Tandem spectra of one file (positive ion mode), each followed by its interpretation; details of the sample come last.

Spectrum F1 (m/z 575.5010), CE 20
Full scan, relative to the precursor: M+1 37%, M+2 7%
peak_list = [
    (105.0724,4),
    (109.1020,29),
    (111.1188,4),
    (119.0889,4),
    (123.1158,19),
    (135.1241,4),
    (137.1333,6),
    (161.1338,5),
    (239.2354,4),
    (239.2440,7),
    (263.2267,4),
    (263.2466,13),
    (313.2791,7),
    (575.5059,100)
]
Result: Low-mass fragments fit 137.1333 C10H17+, 109.1020 C8H13+. Elutes at 305 s.

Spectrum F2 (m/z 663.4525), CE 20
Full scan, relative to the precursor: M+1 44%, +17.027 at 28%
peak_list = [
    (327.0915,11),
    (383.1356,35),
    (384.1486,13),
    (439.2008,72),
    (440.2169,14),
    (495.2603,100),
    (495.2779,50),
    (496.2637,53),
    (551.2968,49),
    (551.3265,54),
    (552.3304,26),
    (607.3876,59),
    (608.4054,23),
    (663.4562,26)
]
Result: Likely Tris(2,4-di-tert-butylphenyl)phosphate, CC(C)(C)c1ccc(OP(=O)(Oc2ccc(C(C)(C)C)cc2C(C)(C)C)Oc2ccc(C(C)(C)C)cc2C(C)(C)C)c(C(C)(C)C)c1 (C42H63O4P, [M+H]+). Some main peaks are unassigned, so the spectrum may be mixed. Elutes at 305 s.

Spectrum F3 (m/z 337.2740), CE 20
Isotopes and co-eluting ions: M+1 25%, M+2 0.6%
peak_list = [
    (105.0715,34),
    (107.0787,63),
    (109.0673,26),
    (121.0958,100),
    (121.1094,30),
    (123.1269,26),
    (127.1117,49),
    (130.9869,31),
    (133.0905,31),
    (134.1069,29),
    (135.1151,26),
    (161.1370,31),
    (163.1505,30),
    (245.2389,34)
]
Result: Composition C21H37O3+; not identified further. Possibly formed in the source. Some main peaks are unassigned, so the spectrum may be mixed. Elutes at 305 s.

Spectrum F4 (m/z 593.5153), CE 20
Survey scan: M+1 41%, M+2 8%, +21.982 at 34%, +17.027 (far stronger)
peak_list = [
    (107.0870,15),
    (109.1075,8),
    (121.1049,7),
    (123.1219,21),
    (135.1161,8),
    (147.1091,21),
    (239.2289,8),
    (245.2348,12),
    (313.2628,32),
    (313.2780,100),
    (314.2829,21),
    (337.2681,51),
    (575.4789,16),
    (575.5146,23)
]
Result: Best ion formula, uncertain: C37H69O5+. This scan alone may not settle the call. Some main peaks are unassigned, so the spectrum may be mixed. Elutes at 305 s.

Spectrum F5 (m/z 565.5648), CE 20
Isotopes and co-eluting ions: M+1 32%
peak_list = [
    (249.1715,4),
    (281.2962,25,"C18H37N2+"),
    (282.2830,83),
    (283.2859,13),
    (299.3083,16,"C18H39N2O+"),
    (300.3163,4),
    (309.3251,14,"C20H41N2+"),
    (310.3091,100,"C20H40NO+"),
    (311.3066,13,"C19H39N2O+"),
    (311.3204,8),
    (327.3348,21,"C20H43N2O+")
]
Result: [M+H]+ of C36H72N2O2; probably N-[2-(hexadecanoylamino)ethyl]octadecanamide, CCCCCCCCCCCCCCCCCC(=O)NCCNC(=O)CCCCCCCCCCCCCCC or a near isomer. Estimated probability 0.73. Elutes at 309 s.
Possible structures for C36H72N2O2 [M+H]+ (probability): N-[2-(hexadecanoylamino)ethyl]octadecanamide, CCCCCCCCCCCCCCCCCC(=O)NCCNC(=O)CCCCCCCCCCCCCCC 0.73; something else 0.27

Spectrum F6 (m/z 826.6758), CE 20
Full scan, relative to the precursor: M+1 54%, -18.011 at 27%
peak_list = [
    (245.2250,6,"C18H29+"),
    (250.2565,7),
    (262.2525,100,"C18H32N+"),
    (263.2565,20),
    (280.2580,5),
    (616.6007,6,"C41H78NO2+"),
    (628.6006,50,"C42H78NO2+"),
    (629.6050,23),
    (630.6157,13,"C42H80NO2+"),
    (646.6125,41,"C42H80NO3+"),
    (647.6181,26,"C46H79O+"),
    (808.6655,63,"C48H90NO8+ loss of H2O"),
    (809.6683,36),
    (810.6767,8)
]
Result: A weak lead: HexCer 42:2;O3, C48H91NO9, [M+H]+. Estimated probability 0.67. Elutes at 327 s.

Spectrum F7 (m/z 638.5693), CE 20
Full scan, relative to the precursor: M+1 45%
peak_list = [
    (121.0951,23),
    (135.1144,15),
    (264.2680,28,"C18H34N+"),
    (282.2783,31,"C18H36NO+"),
    (300.2914,21,"C18H38NO2+"),
    (337.2732,86,"C21H37O3+"),
    (340.3636,18),
    (341.3055,100,"C21H41O3+"),
    (342.3048,33),
    (603.5221,29),
    (603.5571,15),
    (604.5345,21,"C38H70NO4+ loss of CH6O"),
    (622.6272,28),
    (623.6208,32)
]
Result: Best ion formula, uncertain: C39H76NO5+. Estimated probability 0.83. Elutes at 336 s.

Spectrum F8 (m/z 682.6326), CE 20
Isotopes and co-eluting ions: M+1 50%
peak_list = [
    (262.2505,56,"C18H32N+"),
    (263.2528,20),
    (280.2421,21),
    (280.2666,30),
    (281.2656,8),
    (298.2654,29),
    (384.3862,11,"C24H50NO2+"),
    (646.5986,13),
    (647.6245,14),
    (664.5952,32),
    (664.6264,100,"C42H82NO4+ loss of H2O"),
    (665.6216,40),
    (665.6474,16),
    (666.6340,16)
]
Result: Best ion formula, uncertain: C42H84NO5+. Estimated probability 0.83. Elutes at 342 s.

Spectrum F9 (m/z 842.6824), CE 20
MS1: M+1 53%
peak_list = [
    (135.1196,5),
    (147.1171,9,"C11H15+"),
    (149.1322,6,"C11H17+"),
    (161.1367,7),
    (184.0736,15),
    (383.3656,100,"C28H47+"),
    (384.3664,33),
    (842.6710,7)
]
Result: Tentatively CCCCCC=CCC=CCCCCCCCC(=O)OCC1OC(OC2CCC3(C)C(=CCC4C3CCC3(C)C(C(C)CCC(C)C(C)C)CCC43)C2)C(O)C(O)C1O or a related isomer (C52H88O7, [M+NH4]+). Estimated probability 0.53. Elutes at 350 s.
Possible structures for C52H88O7 [M+NH4]+ (probability): CCCCCC=CCC=CCCCCCCCC(=O)OCC1OC(OC2CCC3(C)C(=CCC4C3CCC3(C)C(C(C)CCC(C)C(C)C)CCC43)C2)C(O)C(O)C1O 0.53; something else 0.47

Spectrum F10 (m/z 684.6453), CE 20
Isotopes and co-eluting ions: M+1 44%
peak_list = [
    (252.2683,8,"C17H34N+"),
    (264.2712,47,"C18H34N+"),
    (265.2623,9),
    (282.2776,94,"C18H36NO+"),
    (283.2850,18),
    (300.2877,30,"C18H38NO2+"),
    (427.3953,9),
    (648.6153,13),
    (649.6217,8),
    (666.5858,15),
    (666.6358,100,"C42H84NO4+ loss of H2O"),
    (667.6364,55),
    (668.6553,9),
    (684.6445,47,"C42H86NO5+ precursor")
]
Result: A weak lead: Cer 42:0;O4, C42H85NO5, [M+H]+. Estimated probability 0.50. Elutes at 352 s.

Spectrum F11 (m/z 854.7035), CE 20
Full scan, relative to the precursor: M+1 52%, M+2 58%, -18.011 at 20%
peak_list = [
    (135.1159,6,"C10H15+"),
    (161.1319,8,"C12H17+"),
    (262.2534,64,"C18H32N+"),
    (263.2560,12),
    (280.2590,5),
    (397.3822,100,"C29H49+"),
    (398.3879,15),
    (656.6288,26,"C44H82NO2+"),
    (657.6392,16),
    (658.6491,11,"C44H84NO2+"),
    (674.6422,29,"C44H84NO3+"),
    (675.6487,11,"C48H83O+"),
    (836.7004,35,"C50H94NO8+ loss of H2O"),
    (837.7012,15)
]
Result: A weak lead: HexCer 44:2;O3, C50H95NO9, [M+H]+. Estimated probability 0.69. Elutes at 355 s.

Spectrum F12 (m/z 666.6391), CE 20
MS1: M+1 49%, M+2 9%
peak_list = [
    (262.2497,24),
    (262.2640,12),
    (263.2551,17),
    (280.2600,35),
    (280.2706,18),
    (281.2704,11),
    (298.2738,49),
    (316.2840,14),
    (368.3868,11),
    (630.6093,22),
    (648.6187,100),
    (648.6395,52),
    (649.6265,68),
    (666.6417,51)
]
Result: Composition C42H84NO4+; not identified further. This scan alone may not settle the call. Elutes at 356 s.

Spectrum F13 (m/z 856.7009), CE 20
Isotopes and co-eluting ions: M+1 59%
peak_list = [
    (135.1173,7,"C10H15+"),
    (147.1164,7,"C11H15+"),
    (161.1323,8,"C12H17+"),
    (262.2518,6,"C18H32N+"),
    (397.3818,100,"C29H49+"),
    (398.3847,32),
    (399.3921,5)
]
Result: Tentatively CCCCCC=CCC=CCCCCCCCC(=O)OCC1OC(OC2CCC3(C)C(=CCC4C3CCC3(C)C(C(C)CCC(CC)C(C)C)CCC43)C2)C(O)C(O)C1O or a related isomer (C53H90O7, [M+NH4]+). Estimated probability 0.63. Elutes at 358 s.
Possible structures for C53H90O7 [M+NH4]+ (probability): CCCCCC=CCC=CCCCCCCCC(=O)OCC1OC(OC2CCC3(C)C(=CCC4C3CCC3(C)C(C(C)CCC(CC)C(C)C)CCC43)C2)C(O)C(O)C1O 0.63; CCCCCC=CCC=CCCCCCCCC(=O)OC1C(O)C(CO)OC(OC2CCC3(C)C(=CCC4C3CCC3(C)C(C(C)CCC(CC)C(C)C)CCC43)C2)C1O 0.09; something else 0.28

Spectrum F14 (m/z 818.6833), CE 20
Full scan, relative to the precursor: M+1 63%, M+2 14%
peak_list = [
    (135.1167,5,"C10H15+"),
    (147.1140,8),
    (161.1284,10),
    (383.2864,6),
    (383.3675,100,"C28H47+"),
    (384.3686,25),
    (401.2931,8)
]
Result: Tentatively CCCCCCCCCCCCCCCC(=O)OCC1OC(OC2CCC3(C)C(=CCC4C3CCC3(C)C(C(C)CCC(C)C(C)C)CCC43)C2)C(O)C(O)C1O or a related isomer (C50H88O7, [M+NH4]+). Estimated probability 0.54. Elutes at 361 s.
Possible structures for C50H88O7 [M+NH4]+ (probability): CCCCCCCCCCCCCCCC(=O)OCC1OC(OC2CCC3(C)C(=CCC4C3CCC3(C)C(C(C)CCC(C)C(C)C)CCC43)C2)C(O)C(O)C1O 0.54; something else 0.46

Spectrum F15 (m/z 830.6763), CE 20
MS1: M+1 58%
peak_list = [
    (203.1788,38,"C15H23+"),
    (255.2113,50,"C19H27+"),
    (311.2638,24),
    (395.3637,70,"C29H47+"),
    (395.3828,34),
    (396.3801,29,"C25H50NO2+"),
    (397.3759,100),
    (398.3880,40),
    (401.2878,23),
    (687.6104,24),
    (687.6459,21),
    (688.6071,87,"C40H82NO7+"),
    (688.6626,37,"C45H86NO3+"),
    (689.6274,33)
]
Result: Composition C51H92NO7+; not identified further. This scan alone may not settle the call. Estimated probability 0.96. Elutes at 362 s.

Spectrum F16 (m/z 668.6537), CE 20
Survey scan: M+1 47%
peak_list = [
    (264.2688,37,"C18H34N+"),
    (265.2531,10,"C18H33O+"),
    (282.2793,46,"C18H36NO+"),
    (300.2870,33,"C18H38NO2+"),
    (301.2927,7),
    (318.2982,10,"C18H40NO3+"),
    (368.3815,10),
    (632.6330,12,"C42H82NO2+ loss of 2 H2O"),
    (633.6332,7),
    (650.6446,100,"C42H84NO3+ loss of H2O"),
    (651.6088,11),
    (651.6477,42),
    (652.6469,6),
    (668.6511,44,"C42H86NO4+ precursor")
]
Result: Probably Cer 42:0;O3, C42H85NO4, as [M+H]+. Estimated probability 0.76. Elutes at 367 s.

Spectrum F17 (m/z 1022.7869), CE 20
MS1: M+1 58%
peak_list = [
    (109.0994,10),
    (237.2221,7,"C16H29O+"),
    (239.2359,38,"C16H31O+"),
    (313.2610,10),
    (313.2761,13),
    (335.2597,18,"C21H35O3+"),
    (397.2514,7,"C29H33O+"),
    (415.2677,100,"C22H39O7+"),
    (416.2767,26),
    (417.2770,5,"C29H37O2+"),
    (575.4996,4,"C37H67O4+"),
    (591.5113,5),
    (1022.7831,15,"C59H108NO12+ precursor")
]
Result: Tentatively CCC=CCC=CCC=CCCCCCCCC(=O)OCC(COC1OC(C(=O)O)C(O)C(O)C1OC(=O)CCCCCCCCCCCCCCC)OC(=O)CCCCCCCCCCCCCCC or a related isomer (C59H104O12, [M+NH4]+). This scan alone may not settle the call. Estimated probability 0.57. Elutes at 369 s.
Possible structures for C59H104O12 [M+NH4]+ (probability): CCC=CCC=CCC=CCCCCCCCC(=O)OCC(COC1OC(C(=O)O)C(O)C(O)C1OC(=O)CCCCCCCCCCCCCCC)OC(=O)CCCCCCCCCCCCCCC 0.57; something else 0.43

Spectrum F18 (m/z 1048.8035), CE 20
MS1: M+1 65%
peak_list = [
    (237.2225,6,"C16H29O+"),
    (239.2358,47,"C16H31O+"),
    (240.2412,6),
    (337.2735,24,"C21H37O3+"),
    (338.2777,5),
    (397.2539,15,"C29H33O+"),
    (415.2673,100),
    (416.2715,24),
    (599.5052,7,"C39H67O4+"),
    (600.5078,4),
    (617.5139,13,"C39H69O5+"),
    (618.5186,6),
    (1048.8038,25,"C61H110NO12+ precursor")
]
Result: Tentatively CCCCCC=CCC=CCCCCCCCC(=O)OCC(COC1OC(C(=O)O)C(O)C(O)C1OC(=O)CCCCCCCCCCCCCCC)OC(=O)CCCCCCCC=CCC=CCCCCC or a related isomer (C61H106O12, [M+NH4]+). Estimated probability 0.63. Elutes at 372 s.
Possible structures for C61H106O12 [M+NH4]+ (probability): CCCCCC=CCC=CCCCCCCCC(=O)OCC(COC1OC(C(=O)O)C(O)C(O)C1OC(=O)CCCCCCCCCCCCCCC)OC(=O)CCCCCCCC=CCC=CCCCCC 0.63; something else 0.37

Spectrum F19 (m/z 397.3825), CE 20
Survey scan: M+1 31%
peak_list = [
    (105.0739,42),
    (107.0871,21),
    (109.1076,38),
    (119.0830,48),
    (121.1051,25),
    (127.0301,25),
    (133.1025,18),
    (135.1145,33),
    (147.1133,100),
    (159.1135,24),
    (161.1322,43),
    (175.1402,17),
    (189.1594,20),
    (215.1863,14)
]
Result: Composition C29H49+; not identified further. This scan alone may not settle the call. Some main peaks are unassigned, so the spectrum may be mixed. Elutes at 372 s.

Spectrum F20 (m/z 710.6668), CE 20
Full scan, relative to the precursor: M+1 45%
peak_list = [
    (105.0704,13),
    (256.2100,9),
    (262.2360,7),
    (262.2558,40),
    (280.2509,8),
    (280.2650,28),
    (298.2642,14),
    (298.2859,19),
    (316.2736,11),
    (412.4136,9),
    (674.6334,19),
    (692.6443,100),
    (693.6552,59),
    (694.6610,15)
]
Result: Best ion formula, uncertain: C44H88NO5+. This scan alone may not settle the call. Some main peaks are unassigned, so the spectrum may be mixed. Elutes at 372 s.

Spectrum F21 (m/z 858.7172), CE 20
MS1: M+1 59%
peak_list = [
    (147.1167,6,"C11H15+"),
    (161.1315,7,"C12H17+"),
    (175.1485,4,"C13H19+"),
    (203.1822,4),
    (397.3842,100,"C29H49+"),
    (398.3849,33),
    (409.2915,5)
]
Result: Tentatively Sitoindoside II, CCCCCCCCC=CCCCCCCCC(=O)OCC1OC(OC2CCC3(C)C(=CCC4C3CCC3(C)C(C(C)CCC(CC)C(C)C)CCC43)C2)C(O)C(O)C1O or a related isomer (C53H92O7, [M+NH4]+). Estimated probability 0.54. Elutes at 377 s.
Possible structures for C53H92O7 [M+NH4]+ (probability): Sitoindoside II, CCCCCCCCC=CCCCCCCCC(=O)OCC1OC(OC2CCC3(C)C(=CCC4C3CCC3(C)C(C(C)CCC(CC)C(C)C)CCC43)C2)C(O)C(O)C1O 0.54; something else 0.46

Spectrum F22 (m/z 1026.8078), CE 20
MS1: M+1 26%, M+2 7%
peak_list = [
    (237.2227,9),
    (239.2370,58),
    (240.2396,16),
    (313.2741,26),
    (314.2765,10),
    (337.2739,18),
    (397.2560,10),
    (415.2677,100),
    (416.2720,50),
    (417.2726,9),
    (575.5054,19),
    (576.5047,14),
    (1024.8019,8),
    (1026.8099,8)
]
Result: Ion C59H110NO12+, likely [M+NH4]+ of C59H106O12; structure open. The selected precursor is its M+2 isotope peak. Estimated probability 0.91. Elutes at 384 s.

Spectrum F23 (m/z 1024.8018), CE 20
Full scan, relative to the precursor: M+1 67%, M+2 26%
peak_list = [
    (237.2209,8,"C16H29O+"),
    (239.2372,45,"C16H31O+"),
    (240.2397,8),
    (263.2365,5,"C18H31O+"),
    (313.2733,22,"C19H37O3+"),
    (314.2774,4),
    (337.2722,18,"C21H37O3+"),
    (338.2725,4),
    (397.2582,10,"C22H37O6+"),
    (415.2679,100,"C22H39O7+"),
    (416.2717,22),
    (575.5032,18,"C37H67O4+"),
    (576.5056,6),
    (1024.8022,14,"C59H110NO12+ precursor")
]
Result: Tentatively CCCCCC=CCC=CCCCCCCCC(=O)OCC(COC1OC(C(=O)O)C(O)C(O)C1OC(=O)CCCCCCCCCCCCCCC)OC(=O)CCCCCCCCCCCCCCC or a related isomer (C59H106O12, [M+NH4]+). Estimated probability 0.51. Elutes at 384 s.
Possible structures for C59H106O12 [M+NH4]+ (probability): CCCCCC=CCC=CCCCCCCCC(=O)OCC(COC1OC(C(=O)O)C(O)C(O)C1OC(=O)CCCCCCCCCCCCCCC)OC(=O)CCCCCCCCCCCCCCC 0.51; CCCCCC=CCC=CCCCCCCCC(=O)OC(COC(=O)CCCCCCCCCCCCCCC)COC1OC(C(=O)O)C(O)C(O)C1OC(=O)CCCCCCCCCCCCCCC (in silico) 0.03; something else 0.46

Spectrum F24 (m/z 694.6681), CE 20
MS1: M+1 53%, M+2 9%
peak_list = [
    (163.1492,8,"C12H19+"),
    (262.2537,17,"C18H32N+"),
    (263.2425,11),
    (280.2609,17,"C18H34NO+"),
    (280.2747,8),
    (298.2619,12),
    (298.2797,8),
    (396.4106,9),
    (658.6261,7),
    (659.6488,10),
    (661.6101,13),
    (676.6606,100,"C44H86NO3+ loss of H2O"),
    (677.6663,39),
    (694.6605,42)
]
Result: Best ion formula, uncertain: C44H88NO4+. Estimated probability 0.59. Elutes at 385 s.

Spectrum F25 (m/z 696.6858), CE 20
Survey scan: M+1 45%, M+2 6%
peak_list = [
    (264.2693,25,"C18H34N+"),
    (282.2648,21),
    (282.2787,42,"C18H36NO+"),
    (300.2898,50,"C18H38NO2+"),
    (318.2936,21),
    (396.4177,20,"C26H54NO+"),
    (620.2818,14),
    (660.7039,14),
    (661.6655,43),
    (678.6522,40),
    (678.6796,100,"C44H88NO3+ loss of H2O"),
    (679.6559,14),
    (679.6913,41),
    (696.6836,63,"C44H90NO4+ precursor")
]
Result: Ion C44H90NO4+, likely [M+H]+ of C44H89NO4; structure open. Estimated probability 0.80. Elutes at 396 s.

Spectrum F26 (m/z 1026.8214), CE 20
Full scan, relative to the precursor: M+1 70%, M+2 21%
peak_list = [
    (237.2189,9),
    (239.2367,43,"C16H31O+"),
    (240.2418,7),
    (313.2738,19,"C19H37O3+"),
    (314.2753,4),
    (339.2904,16,"C21H39O3+"),
    (397.2586,11,"C22H37O6+"),
    (415.2326,4,"C21H35O8+"),
    (415.2678,100,"C22H39O7+"),
    (416.2704,25),
    (577.5186,27,"C37H69O4+"),
    (578.5314,8),
    (1026.8165,14,"C59H112NO12+ precursor")
]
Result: Best ion formula, uncertain: C59H112NO12+. Estimated probability 0.58. Elutes at 402 s.
Possible structures for C59H108O12 [M+NH4]+ (probability): CCCCCCCCC=CCCCCCCCC(=O)OCC(COC1OC(C(=O)O)C(O)C(O)C1OC(=O)CCCCCCCCCCCCCCC)OC(=O)CCCCCCCCCCCCCCC 0.48; something else 0.52

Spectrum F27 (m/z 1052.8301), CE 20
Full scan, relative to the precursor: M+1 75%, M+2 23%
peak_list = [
    (237.2145,13),
    (239.2361,41,"C16H31O+"),
    (240.2392,6),
    (337.2639,9),
    (337.2835,4),
    (339.2910,7,"C21H39O3+"),
    (341.2957,12),
    (341.3087,14),
    (397.2573,6,"C22H37O6+"),
    (415.2670,100),
    (416.2675,24),
    (603.5281,13),
    (604.5322,4),
    (1052.8229,17,"C61H114NO12+ precursor")
]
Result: Tentatively CCCCCC=CCC=CCCCCCCCC(=O)OCC(COC1OC(C(=O)O)C(O)C(O)C1OC(=O)CCCCCCCCCCCCCCC)OC(=O)CCCCCCCCCCCCCCCCC or a related isomer (C61H110O12, [M+NH4]+). Estimated probability 0.52. Elutes at 408 s.
Possible structures for C61H110O12 [M+NH4]+ (probability): CCCCCC=CCC=CCCCCCCCC(=O)OCC(COC1OC(C(=O)O)C(O)C(O)C1OC(=O)CCCCCCCCCCCCCCC)OC(=O)CCCCCCCCCCCCCCCCC 0.52; something else 0.48

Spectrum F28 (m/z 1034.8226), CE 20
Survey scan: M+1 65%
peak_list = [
    (263.2413,27),
    (313.2753,100,"C19H37O3+"),
    (314.2763,15),
    (336.2974,13),
    (337.2646,67),
    (337.2792,67),
    (338.2745,34),
    (372.2726,13,"C20H38NO5+"),
    (401.2834,17,"C29H37O+"),
    (425.2966,13),
    (575.5031,66,"C37H67O4+"),
    (576.5201,17,"C33H70NO6+"),
    (982.7869,16,"C57H108NO11+ loss of C4H4"),
    (1034.8256,54,"C61H112NO11+ precursor")
]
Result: Best ion formula, uncertain: C61H112NO11+. Another ion of the same compound would help confirm this. Estimated probability 0.66. Elutes at 413 s.

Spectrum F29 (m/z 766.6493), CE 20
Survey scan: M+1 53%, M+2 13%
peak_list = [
    (109.1020,14,"C8H13+"),
    (121.1052,13),
    (123.1194,14),
    (135.1161,10,"C10H15+"),
    (149.1295,15),
    (151.0764,100,"C9H11O2+"),
    (163.1478,14,"C12H19+"),
    (177.1676,14),
    (203.0965,20),
    (217.1229,14,"C14H17O2+"),
    (217.1971,10,"C16H25+"),
    (495.4485,12),
    (543.4699,12),
    (749.6017,10)
]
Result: Ion C53H84NO2+, likely [M+NH4]+ of C53H80O2; structure open. This scan alone may not settle the call. Estimated probability 0.79. Elutes at 472 s.
Possible structures for C53H80O2 [M+NH4]+ (probability): Plastoquinone, CC(C)=CCCC(C)=CCCC(C)=CCCC(C)=CCCC(C)=CCCC(C)=CCCC(C)=CCCC(C)=CCCC(C)=CCC1=CC(=O)C(C)=C(C)C1=O 0.33; CC(C)=CCCC(C)=CCCC(C)=CCCC(C)=CCCC(C)=CCCC=C(C)CCC(C)=CCCC(C)=CCCC(C)=CCC1=CC(=O)C(C)=C(C)C1=O 0.03; something else 0.64

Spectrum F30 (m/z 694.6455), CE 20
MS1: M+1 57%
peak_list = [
    (121.0995,5),
    (135.1132,5),
    (147.1158,10,"C11H15+"),
    (147.1257,17),
    (149.1311,12,"C11H17+"),
    (151.1487,8,"C11H19+"),
    (161.1332,14,"C12H17+"),
    (175.1463,8),
    (189.1606,6),
    (243.2153,7),
    (244.2133,12),
    (397.3814,100,"C29H49+"),
    (398.3878,29)
]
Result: [M+NH4]+ of C47H80O2; probably SE 29:1/18:2, CCCCCC=CCC=CCCCCCCCC(=O)OC1CCC2(C)C(=CCC3C2CCC2(C)C(C(C)CCC(CC)C(C)C)CCC32)C1 or a near isomer. Estimated probability 0.75. Elutes at 564 s.
Possible structures for C47H80O2 [M+NH4]+ (probability): SE 29:1/18:2, CCCCCC=CCC=CCCCCCCCC(=O)OC1CCC2(C)C(=CCC3C2CCC2(C)C(C(C)CCC(CC)C(C)C)CCC32)C1 0.24; CCCCCCC=CC=CCCCCCCCC(=O)OC1CCC2(C)C(=CCC3C2CCC2(C)C(C(C)CCC(CC)C(C)C)CCC32)C1 0.10; CC=C(CCC(C)C1CCC2C3CC=C4CC(OC(=O)CCCCCCCC=CCCCCCCCC)CCC4(C)C3CCC12C)C(C)C 0.09; CCC=CCC=CCC=CCCCCCCCC(=O)OC1CCC2(C)C(CCC3C2CCC2(C)C(C(C)CCC(CC)C(C)C)CCC32)C1 0.06; something else 0.51

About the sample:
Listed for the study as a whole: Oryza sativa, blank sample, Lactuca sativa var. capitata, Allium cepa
Instrument: Waters Xevo G2 Q-Tof
This injection: tissue: rhizome; organism: Zingiber officinale
Dataset: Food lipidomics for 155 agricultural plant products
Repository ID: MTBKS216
